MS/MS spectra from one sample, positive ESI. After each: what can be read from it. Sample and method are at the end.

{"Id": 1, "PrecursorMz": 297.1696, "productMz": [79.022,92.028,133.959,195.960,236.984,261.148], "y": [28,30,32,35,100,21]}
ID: Ion formula probably C16H25O5+. A better scan would help confirm this. Some main peaks are unassigned, so the spectrum may be mixed.

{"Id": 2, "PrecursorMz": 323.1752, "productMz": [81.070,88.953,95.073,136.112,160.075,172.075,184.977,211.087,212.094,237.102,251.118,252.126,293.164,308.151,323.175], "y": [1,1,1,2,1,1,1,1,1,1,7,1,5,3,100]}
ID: [M+H]+ of C20H22N2O2; a weak lead is Quinidinone, C=CC1CN2CCC1CC2C(=O)c1ccnc2ccc(OC)cc12 or something close to it. Confidence 0.65.
Peak formulas, by exact mass: m/z 323.175 C20H23N2O2+ precursor; m/z 308.151 C19H20N2O2+•; m/z 293.164 C19H21N2O+ (CH2O lost); m/z 252.126 C16H16N2O+•; m/z 251.118 C16H15N2O+ (C4H8O lost); m/z 237.102 C15H13N2O+ (C5H10O lost); m/z 212.094 C13H12N2O+•; m/z 211.087 C13H11N2O+ (C7H12O lost); m/z 172.075 C11H10NO+ (C9H13NO lost); m/z 160.075 C10H10NO+ (C10H13NO lost); m/z 136.112 C9H14N+ (C11H9NO2 lost); m/z 81.070 C6H9+
Candidates for C20H22N2O2 [M+H]+, with the chance of each: Quinidinone, C=CC1CN2CCC1CC2C(=O)c1ccnc2ccc(OC)cc12: 0.45; C=CC1CC2CCN1C(C(=O)c1ccnc3ccc(OC)cc13)C2: 0.06; C=CC1CC23C1CCN2C3C(O)c1ccnc2ccc(OC)cc12: 0.05; other: 0.44

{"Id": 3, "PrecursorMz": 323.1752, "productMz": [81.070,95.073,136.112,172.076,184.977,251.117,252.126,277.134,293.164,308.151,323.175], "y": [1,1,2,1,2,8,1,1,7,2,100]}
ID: [M+H]+ of C20H22N2O2; a weak lead is Quinidinone, C=CC1CN2CCC1CC2C(=O)c1ccnc2ccc(OC)cc12 or something close to it. Confidence 0.65.
Peak formulas, by exact mass: m/z 323.175 C20H23N2O2+ precursor; m/z 308.151 C19H20N2O2+•; m/z 293.164 C19H21N2O+ (CH2O lost); m/z 277.134 C18H17N2O+ (C2H6O lost); m/z 252.126 C16H16N2O+•; m/z 251.117 C16H15N2O+ (C4H8O lost); m/z 172.076 C11H10NO+ (C9H13NO lost); m/z 136.112 C9H14N+ (C11H9NO2 lost); m/z 81.070 C6H9+
Candidates for C20H22N2O2 [M+H]+, with the chance of each: Quinidinone, C=CC1CN2CCC1CC2C(=O)c1ccnc2ccc(OC)cc12: 0.45; C=CC1CC2CCN1C(C(=O)c1ccnc3ccc(OC)cc13)C2: 0.06; C=CC1CC23C1CCN2C3C(O)c1ccnc2ccc(OC)cc12: 0.05; other: 0.44
